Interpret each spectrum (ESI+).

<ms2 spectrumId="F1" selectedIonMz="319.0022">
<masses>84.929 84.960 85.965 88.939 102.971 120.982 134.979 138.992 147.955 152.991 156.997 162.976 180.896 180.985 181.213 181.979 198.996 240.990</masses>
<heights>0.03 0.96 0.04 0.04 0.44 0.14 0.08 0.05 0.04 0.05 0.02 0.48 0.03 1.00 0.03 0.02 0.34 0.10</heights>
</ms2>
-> Likely inorganic or metal-containing ion. (p = 0.80). Elutes at 8.0 min.

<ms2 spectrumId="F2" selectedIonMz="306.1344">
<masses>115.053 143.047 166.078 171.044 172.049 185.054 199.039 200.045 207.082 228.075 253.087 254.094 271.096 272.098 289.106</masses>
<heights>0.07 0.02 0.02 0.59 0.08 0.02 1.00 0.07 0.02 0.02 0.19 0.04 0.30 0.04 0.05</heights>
<annotation>"C9H7+ (loss of C7H13NO5)" "" "" "C11H7O2+ (loss of C5H13NO3)" "" "" "" "" "" "" "C16H13O3+ (loss of 2 H2O + NH3)" "" "C16H15O4+ (loss of H2O + NH3)" "" "C16H17O5+ (loss of NH3)"</annotation>
</ms2>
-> Ion C16H20NO5+, likely [M+NH4]+ of C16H16O5; structure open. Likely class: Coumarins and derivatives. (p = 0.98). Elutes at 2.5 min.
Structure candidates for C16H16O5 [M+NH4]+, most likely first: 9-(2,3-dihydroxy-3-methylbutyl)furo[3,2-g]chromen-7-one, CC(C)(O)C(O)Cc1c2occc2cc2ccc(=O)oc12: 0.24; CC(C)(O)C(O)Cc1cc2cc3ccoc3cc2oc1=O: 0.06; something else: 0.70

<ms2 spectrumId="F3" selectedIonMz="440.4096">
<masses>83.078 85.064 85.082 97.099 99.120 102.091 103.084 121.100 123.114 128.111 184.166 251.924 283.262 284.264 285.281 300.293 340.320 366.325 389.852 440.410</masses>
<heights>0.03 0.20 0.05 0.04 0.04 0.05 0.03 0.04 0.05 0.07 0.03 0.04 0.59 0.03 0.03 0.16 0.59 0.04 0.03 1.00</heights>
<annotation>"" "C5H9O+" "" "" "" "C5H12NO+" "" "C9H13+" "" "" "" "" "C18H35O2+ (loss of C9H19NO)" "" "C18H37O2+ (loss of C9H17NO)" "C18H38NO2+ (loss of C9H16O)" "C21H42NO2+ (loss of C6H12O)" "" "" "precursor"</annotation>
</ms2>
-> Ion C27H54NO3+, likely [M+H]+ of C27H53NO3; structure open. (p = 0.83). Elutes at 4.1 min.
Structure candidates for C27H53NO3 [M+H]+, most likely first: CCCCCCCCCCCCCCCC(=O)OCCN1C(C)(C)CC(O)CC1(C)C (in silico): 0.22; something else: 0.78

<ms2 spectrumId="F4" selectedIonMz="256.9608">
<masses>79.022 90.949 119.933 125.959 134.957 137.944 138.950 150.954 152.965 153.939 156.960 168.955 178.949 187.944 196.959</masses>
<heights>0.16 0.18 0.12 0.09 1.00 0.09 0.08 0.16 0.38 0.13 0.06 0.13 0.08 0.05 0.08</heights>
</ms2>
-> Likely inorganic or metal-containing ion. (p = 0.80). Elutes at 8.0 min.

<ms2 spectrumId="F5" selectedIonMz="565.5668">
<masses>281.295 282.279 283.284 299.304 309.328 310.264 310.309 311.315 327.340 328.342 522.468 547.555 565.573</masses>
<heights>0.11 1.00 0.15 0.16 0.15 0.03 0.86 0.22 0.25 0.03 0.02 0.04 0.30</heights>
<annotation>"C18H37N2+" "C18H36NO+" "" "C18H39N2O+" "C20H41N2+" "" "C20H40NO+" "" "C20H43N2O+" "" "" "" "precursor"</annotation>
</ms2>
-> Likely N-[2-(hexadecanoylamino)ethyl]octadecanamide, CCCCCCCCCCCCCCCCCC(=O)NCCNC(=O)CCCCCCCCCCCCCCC or a close isomer (C36H72N2O2, [M+H]+). (p = 0.73). Elutes at 5.4 min.
Structure candidates for C36H72N2O2 [M+H]+, most likely first: N-[2-(hexadecanoylamino)ethyl]octadecanamide, CCCCCCCCCCCCCCCCCC(=O)NCCNC(=O)CCCCCCCCCCCCCCC: 0.73; something else: 0.27

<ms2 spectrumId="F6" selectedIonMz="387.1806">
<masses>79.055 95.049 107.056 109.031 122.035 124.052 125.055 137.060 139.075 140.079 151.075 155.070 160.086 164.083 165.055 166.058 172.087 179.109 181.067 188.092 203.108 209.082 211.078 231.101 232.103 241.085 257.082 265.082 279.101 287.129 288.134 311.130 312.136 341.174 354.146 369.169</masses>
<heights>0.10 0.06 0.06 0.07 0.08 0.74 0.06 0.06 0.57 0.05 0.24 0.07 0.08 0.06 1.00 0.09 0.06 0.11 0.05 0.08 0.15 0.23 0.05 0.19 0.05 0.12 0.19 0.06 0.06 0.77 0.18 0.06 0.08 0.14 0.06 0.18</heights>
<annotation>"C6H7+" "C6H7O+" "" "" "" "" "" "C8H9O2+" "C8H11O2+" "" "C9H11O2+" "C8H11O3+" "" "" "C9H9O3+" "" "" "C11H15O2+" "" "" "C13H15O2+ (loss of C9H12O4)" "C11H13O4+ (loss of C11H14O2)" "" "C14H15O3+ (loss of C8H12O3)" "" "C15H13O3+ (loss of C7H14O3)" "C15H13O4+ (loss of C7H14O2)" "" "" "C17H19O4+ (loss of C5H8O2)" "" "C19H19O4+ (loss of C3H8O2)" "" "C21H25O4+ (loss of CH2O2)" "" "C22H25O5+ (loss of H2O)"</annotation>
</ms2>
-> Ion C22H27O6+, likely [M+H]+ of C22H26O6; structure open. A better scan would help confirm this. (p = 0.92). Elutes at 2.9 min.
Structure candidates for C22H26O6 [M+H]+, most likely first: COc1cc(OC)c2c(c1CC(O)C(C)(C)O)OC(c1ccccc1)CC2=O: 0.39; something else: 0.61

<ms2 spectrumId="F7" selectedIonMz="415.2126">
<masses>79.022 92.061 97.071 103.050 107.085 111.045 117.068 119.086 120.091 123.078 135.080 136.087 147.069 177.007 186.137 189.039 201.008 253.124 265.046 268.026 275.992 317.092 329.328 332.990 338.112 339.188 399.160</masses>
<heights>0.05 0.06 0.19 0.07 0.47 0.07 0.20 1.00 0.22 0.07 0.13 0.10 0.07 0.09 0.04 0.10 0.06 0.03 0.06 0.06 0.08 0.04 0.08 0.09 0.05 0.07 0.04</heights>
<annotation>"" "" "" "" "C8H11+" "C6H7O2+" "" "C9H11+" "" "C6H12NaO+" "" "" "" "" "" "" "" "" "" "" "" "" "" "" "" "" ""</annotation>
</ms2>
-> Tentatively CC(=O)OCC(=CC(=O)O)CCC1C(C=O)=CC(O)C2C(C)(C)CCCC12C or a related isomer (C22H32O6, [M+Na]+). (p = 0.58). Elutes at 3.5 min.
Structure candidates for C22H32O6 [M+Na]+, most likely first: CC(=O)OCC(=CC(=O)O)CCC1C(C=O)=CC(O)C2C(C)(C)CCCC12C: 0.43; something else: 0.57

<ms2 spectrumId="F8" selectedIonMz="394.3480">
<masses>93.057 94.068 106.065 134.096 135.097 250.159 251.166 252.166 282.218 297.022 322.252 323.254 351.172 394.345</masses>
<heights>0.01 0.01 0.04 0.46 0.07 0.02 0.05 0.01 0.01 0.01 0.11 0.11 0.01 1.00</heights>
<annotation>"" "" "C7H8N+" "C9H12N+" "" "" "" "" "" "" "C23H32N+ (loss of C5H12)" "" "" "precursor"</annotation>
</ms2>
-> [M+H]+ of C28H43N; best candidate, uncertain: DODPA, CC(C)(C)CC(C)(C)c1ccc(Nc2ccc(C(C)(C)CC(C)(C)C)cc2)cc1. Likely class: Benzene and substituted derivatives. (p = 0.68). Elutes at 5.7 min.
Structure candidates for C28H43N [M+H]+, most likely first: DODPA, CC(C)(C)CC(C)(C)c1ccc(Nc2ccc(C(C)(C)CC(C)(C)C)cc2)cc1: 0.68; CCCCCC(C)(C)c1ccc(Nc2ccc(C(C)(C)CCCCC)cc2)cc1: 0.12; CCC(C)(C)C(C)(C)c1ccc(Nc2ccc(C(C)(C)C(C)(C)CC)cc2)cc1: 0.04; something else: 0.16

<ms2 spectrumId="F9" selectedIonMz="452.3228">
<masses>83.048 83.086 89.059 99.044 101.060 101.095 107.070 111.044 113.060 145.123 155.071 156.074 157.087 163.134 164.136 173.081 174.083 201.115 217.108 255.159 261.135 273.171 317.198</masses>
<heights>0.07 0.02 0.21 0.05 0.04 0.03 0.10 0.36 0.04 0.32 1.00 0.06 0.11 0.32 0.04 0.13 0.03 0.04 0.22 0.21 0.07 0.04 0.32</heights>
<annotation>"C5H7O+" "" "C4H9O2+" "C5H7O2+" "C5H9O2+" "" "C4H11O3+" "C6H7O2+" "" "C8H17O2+" "C8H11O3+" "" "C8H13O3+" "C8H19O3+" "" "C8H13O4+" "" "" "C10H17O5+" "" "" "" ""</annotation>
</ms2>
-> [M+NH4]+ of C22H42O8; best candidate, uncertain: Bis[2-(2-butoxyethoxy)ethyl] hexandioate, CCCCOCCOCCOC(=O)CCCCC(=O)OCCOCCOCCCC. (p = 0.56). Elutes at 3.9 min.
Structure candidates for C22H42O8 [M+NH4]+, most likely first: Bis[2-(2-butoxyethoxy)ethyl] hexandioate, CCCCOCCOCCOC(=O)CCCCC(=O)OCCOCCOCCCC: 0.56; bis[2-[2-(2-methylpropoxy)ethoxy]ethyl] hexanedioate, CC(C)COCCOCCOC(=O)CCCCC(=O)OCCOCCOCC(C)C: 0.09; bis[2-(2-butoxyethoxy)ethyl] 2-propylpropanedioate, CCCCOCCOCCOC(=O)C(CCC)C(=O)OCCOCCOCCCC: 0.03; something else: 0.32

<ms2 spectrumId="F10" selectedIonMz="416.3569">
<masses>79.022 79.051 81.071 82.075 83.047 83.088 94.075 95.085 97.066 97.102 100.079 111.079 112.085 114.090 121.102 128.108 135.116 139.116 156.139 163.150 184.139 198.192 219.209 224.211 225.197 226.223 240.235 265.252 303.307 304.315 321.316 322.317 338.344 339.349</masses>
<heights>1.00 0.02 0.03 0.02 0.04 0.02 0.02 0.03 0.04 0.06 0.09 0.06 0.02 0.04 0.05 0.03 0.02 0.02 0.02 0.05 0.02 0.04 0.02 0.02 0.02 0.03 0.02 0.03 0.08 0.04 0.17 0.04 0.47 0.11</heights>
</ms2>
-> Best ion formula, uncertain: C27H46NO2+. A better scan would help confirm this. Some main peaks are unassigned, so the spectrum may be mixed. Elutes at 5.3 min.

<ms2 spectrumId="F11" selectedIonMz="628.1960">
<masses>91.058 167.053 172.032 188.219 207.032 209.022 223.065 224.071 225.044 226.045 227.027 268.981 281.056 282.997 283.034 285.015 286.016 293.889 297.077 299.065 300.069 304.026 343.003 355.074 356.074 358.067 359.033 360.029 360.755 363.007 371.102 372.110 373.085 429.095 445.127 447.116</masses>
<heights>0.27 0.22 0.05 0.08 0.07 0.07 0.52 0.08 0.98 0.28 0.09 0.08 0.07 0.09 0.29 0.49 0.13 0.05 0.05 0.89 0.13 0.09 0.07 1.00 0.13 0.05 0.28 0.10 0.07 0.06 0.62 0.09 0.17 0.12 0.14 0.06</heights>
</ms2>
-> Likely siloxane background ion. (p = 0.95). Elutes at 5.1 min.

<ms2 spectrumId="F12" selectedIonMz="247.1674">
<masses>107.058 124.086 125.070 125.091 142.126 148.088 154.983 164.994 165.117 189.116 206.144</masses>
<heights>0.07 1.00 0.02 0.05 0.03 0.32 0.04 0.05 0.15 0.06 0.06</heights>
<annotation>"" "C6H10N3+ (loss of C6H9N3)" "" "" "" "C8H10N3+ (loss of C4H9N3)" "" "" "" "C10H13N4+ (loss of C2H6N2)" ""</annotation>
</ms2>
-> Best ion formula, uncertain: C12H19N6+. (p = 0.74). Elutes at 7.8 min.

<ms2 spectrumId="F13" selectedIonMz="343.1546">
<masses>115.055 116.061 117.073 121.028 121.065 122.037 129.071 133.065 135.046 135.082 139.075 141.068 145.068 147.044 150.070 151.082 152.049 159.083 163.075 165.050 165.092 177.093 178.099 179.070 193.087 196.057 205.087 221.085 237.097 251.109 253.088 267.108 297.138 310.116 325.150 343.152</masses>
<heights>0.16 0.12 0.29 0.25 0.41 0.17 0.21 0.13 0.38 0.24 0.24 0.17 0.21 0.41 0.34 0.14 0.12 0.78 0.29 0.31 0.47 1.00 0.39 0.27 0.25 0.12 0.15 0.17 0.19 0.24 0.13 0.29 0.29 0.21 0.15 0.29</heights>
<annotation>"C9H7+" "" "" "C7H5O2+" "C8H9O+" "" "C10H9+" "C9H9O+" "C8H7O2+" "C9H11O+" "C8H11O2+" "" "" "C9H7O2+ (loss of C11H16O3)" "" "" "" "" "C10H11O2+ (loss of C10H12O3)" "" "C10H13O2+ (loss of C10H10O3)" "C11H13O2+ (loss of C9H10O3)" "" "C10H11O3+ (loss of C10H12O2)" "C11H13O3+ (loss of C9H10O2)" "" "C12H13O3+ (loss of C8H10O2)" "" "" "C17H15O2+ (loss of C3H8O3)" "C16H13O3+ (loss of C4H10O2)" "" "" "" "" "precursor"</annotation>
</ms2>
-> Best ion formula, uncertain: C20H23O5+. (p = 0.86). Elutes at 2.8 min.

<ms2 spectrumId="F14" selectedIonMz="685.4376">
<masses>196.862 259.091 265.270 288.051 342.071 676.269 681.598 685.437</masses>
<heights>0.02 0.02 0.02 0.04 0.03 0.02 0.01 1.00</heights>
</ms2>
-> The ion is C42H63NaO4P+. This ion alone may not settle the call. Elutes at 7.0 min.

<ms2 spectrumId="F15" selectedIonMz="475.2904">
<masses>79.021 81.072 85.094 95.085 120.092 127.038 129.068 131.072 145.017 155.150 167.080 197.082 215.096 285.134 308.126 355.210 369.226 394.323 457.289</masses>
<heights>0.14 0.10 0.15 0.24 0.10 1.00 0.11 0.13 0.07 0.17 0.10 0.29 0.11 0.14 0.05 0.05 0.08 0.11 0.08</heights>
<annotation>"" "" "" "C7H11+" "" "C6H7O3+" "" "C6H11O3+" "" "" "" "C10H13O4+" "" "C14H21O6+ (loss of C10H22O3)" "" "C19H31O6+ (loss of C5H12O3)" "C20H33O6+ (loss of C4H10O3)" "" ""</annotation>
</ms2>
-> Ion C24H43O9+, likely [M+H]+ of C24H42O9; structure open. A better scan would help confirm this. (p = 0.80). Elutes at 4.1 min.
Structure candidates for C24H42O9 [M+H]+, most likely first: CCCCCCCCCC(=O)OC1C(OC(=O)C(C)C)C(O)OC(CO)C1OC(=O)C(C)C: 0.10; CC(C)CCCCCCC(=O)OC1C(OC(=O)C(C)C)C(O)OC(CO)C1OC(=O)C(C)C: 0.03; something else: 0.87

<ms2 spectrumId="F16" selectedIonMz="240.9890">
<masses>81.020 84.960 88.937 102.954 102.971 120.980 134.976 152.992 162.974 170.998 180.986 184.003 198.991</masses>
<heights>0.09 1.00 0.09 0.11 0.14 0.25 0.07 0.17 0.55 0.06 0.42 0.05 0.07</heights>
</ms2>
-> Likely inorganic or metal-containing ion. (p = 0.80). Elutes at 7.9 min.

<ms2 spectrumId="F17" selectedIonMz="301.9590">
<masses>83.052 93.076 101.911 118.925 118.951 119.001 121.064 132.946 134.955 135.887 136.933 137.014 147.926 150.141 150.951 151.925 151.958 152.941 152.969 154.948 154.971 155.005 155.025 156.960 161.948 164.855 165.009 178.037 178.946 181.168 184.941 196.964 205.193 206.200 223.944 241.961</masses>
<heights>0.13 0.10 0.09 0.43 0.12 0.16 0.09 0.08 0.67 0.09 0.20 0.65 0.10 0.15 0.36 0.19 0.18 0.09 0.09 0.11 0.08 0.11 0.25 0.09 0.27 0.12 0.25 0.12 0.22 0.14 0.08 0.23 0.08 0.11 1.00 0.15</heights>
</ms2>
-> Likely inorganic or metal-containing ion. A better scan would help confirm this. (p = 0.76). Elutes at 8.0 min.

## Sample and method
Instrument: Maxis II HD Bruker q-TOF
Study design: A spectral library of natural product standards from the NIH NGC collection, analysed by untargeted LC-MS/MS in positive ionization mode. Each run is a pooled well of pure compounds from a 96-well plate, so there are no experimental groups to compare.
This injection: run type: standard
Data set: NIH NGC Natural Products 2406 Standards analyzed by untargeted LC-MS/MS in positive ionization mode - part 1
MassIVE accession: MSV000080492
